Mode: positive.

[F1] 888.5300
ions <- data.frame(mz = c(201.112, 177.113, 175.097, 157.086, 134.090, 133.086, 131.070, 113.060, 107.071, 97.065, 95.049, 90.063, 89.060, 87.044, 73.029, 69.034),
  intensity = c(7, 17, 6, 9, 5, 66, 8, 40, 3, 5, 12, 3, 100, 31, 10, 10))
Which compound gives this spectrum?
Small ions: 89.060 C4H9O2+, 87.044 C4H7O2+, 73.029 C3H5O2+, 69.034 C4H5O+. RT = 2.2 min

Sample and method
Species: Homo sapiens
Acquired on: Q Exactive
Time: day 4
Extract: ethanol-water (9:1)
Method: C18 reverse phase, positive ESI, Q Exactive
Material: feces
